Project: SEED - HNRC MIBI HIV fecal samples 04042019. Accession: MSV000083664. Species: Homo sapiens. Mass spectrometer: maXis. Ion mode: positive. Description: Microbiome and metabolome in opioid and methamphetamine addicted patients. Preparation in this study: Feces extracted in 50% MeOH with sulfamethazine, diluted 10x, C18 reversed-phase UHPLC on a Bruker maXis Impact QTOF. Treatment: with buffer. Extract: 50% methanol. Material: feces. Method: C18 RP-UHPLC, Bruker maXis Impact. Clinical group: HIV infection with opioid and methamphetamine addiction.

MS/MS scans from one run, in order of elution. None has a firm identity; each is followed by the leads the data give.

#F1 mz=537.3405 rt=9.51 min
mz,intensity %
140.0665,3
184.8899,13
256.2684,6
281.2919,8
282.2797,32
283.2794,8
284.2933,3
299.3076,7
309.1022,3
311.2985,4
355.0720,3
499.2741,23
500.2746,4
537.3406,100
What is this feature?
Best ion formula, uncertain: C28H50NaO8+. Another ion of the same compound would help confirm this.

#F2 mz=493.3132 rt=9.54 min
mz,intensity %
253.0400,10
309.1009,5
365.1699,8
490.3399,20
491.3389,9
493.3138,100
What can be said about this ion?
Best ion formula, uncertain: C26H46NaO7+. Another ion of the same compound would help confirm this.

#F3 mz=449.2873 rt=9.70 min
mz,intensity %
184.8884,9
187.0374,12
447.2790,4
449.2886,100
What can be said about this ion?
Best ion formula, uncertain: C24H42NaO6+. Another ion of the same compound would help confirm this.

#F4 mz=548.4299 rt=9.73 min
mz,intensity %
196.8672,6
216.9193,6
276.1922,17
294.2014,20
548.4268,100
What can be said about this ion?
Best ion formula, uncertain: C31H59NNaO5+. Another ion of the same compound would help confirm this.

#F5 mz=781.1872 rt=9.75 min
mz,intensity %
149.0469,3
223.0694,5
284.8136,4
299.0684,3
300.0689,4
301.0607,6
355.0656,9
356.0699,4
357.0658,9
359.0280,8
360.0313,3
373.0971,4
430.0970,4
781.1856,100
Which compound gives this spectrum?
Likely siloxane background ion. This scan alone may not settle the call.

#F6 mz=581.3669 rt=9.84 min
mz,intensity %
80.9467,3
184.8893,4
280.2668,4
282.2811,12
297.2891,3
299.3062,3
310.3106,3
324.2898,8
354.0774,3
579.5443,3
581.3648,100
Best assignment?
Best ion formula, uncertain: C30H54NaO9+. Another ion of the same compound would help confirm this.

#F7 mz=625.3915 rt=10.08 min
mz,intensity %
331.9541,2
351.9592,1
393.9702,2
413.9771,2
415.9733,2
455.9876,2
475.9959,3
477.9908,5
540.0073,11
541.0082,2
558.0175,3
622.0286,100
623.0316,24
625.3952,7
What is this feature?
Best ion formula, uncertain: C32H58NaO10+. Another ion of the same compound would help confirm this. Much of the strong signal is not assigned to this ion.

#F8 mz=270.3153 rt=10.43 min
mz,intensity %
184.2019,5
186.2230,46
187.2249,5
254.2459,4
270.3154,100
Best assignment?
Ion formula C18H40N+; adduct and structure open. Class: Organonitrogen compounds. This scan alone may not settle the call.
Peak formulas, by exact mass: 270.3154 = C18H40N+ precursor | 186.2230 = C12H28N+ loss of C6H12

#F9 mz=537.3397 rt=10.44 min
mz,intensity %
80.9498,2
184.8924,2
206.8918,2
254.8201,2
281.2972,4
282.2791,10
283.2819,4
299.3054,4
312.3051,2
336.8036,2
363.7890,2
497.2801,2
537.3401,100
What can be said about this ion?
Best ion formula, uncertain: C28H50NaO8+. Another ion of the same compound would help confirm this.

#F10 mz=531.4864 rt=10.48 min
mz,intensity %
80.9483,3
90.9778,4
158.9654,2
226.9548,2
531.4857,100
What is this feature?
Ion formula C32H64N2NaO2+; adduct and structure open. Another ion of the same compound would help confirm this.

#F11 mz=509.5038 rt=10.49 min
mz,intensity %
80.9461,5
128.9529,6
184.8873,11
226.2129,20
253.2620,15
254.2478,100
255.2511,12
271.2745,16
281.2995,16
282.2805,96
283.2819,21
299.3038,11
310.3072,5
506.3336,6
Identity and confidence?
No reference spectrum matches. Candidate ion formulas, none certain: C32H65N2O2+, score 0.47.

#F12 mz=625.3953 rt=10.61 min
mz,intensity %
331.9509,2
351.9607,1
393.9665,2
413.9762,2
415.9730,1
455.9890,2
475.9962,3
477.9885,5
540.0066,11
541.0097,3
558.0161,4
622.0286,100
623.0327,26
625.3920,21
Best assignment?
Best ion formula, uncertain: C34H57O10+. This spectrum alone may not be enough to confirm it. Much of the strong signal is not assigned to this ion.

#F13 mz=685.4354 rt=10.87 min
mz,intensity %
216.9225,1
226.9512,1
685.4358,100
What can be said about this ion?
Ion formula C42H63NaO4P+; adduct and structure open. Another ion of the same compound would help confirm this.

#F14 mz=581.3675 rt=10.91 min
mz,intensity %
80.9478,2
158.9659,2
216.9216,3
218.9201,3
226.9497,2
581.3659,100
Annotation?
Best ion formula, uncertain: C30H54NaO9+. Another ion of the same compound would help confirm this.

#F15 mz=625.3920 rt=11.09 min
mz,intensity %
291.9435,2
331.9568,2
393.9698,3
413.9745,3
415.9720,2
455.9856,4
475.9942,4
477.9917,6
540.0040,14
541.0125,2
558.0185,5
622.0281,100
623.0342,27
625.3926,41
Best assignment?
Ion formula C32H58NaO10+; adduct and structure open. Another ion of the same compound would help confirm this. Much of the strong signal is not assigned to this ion.
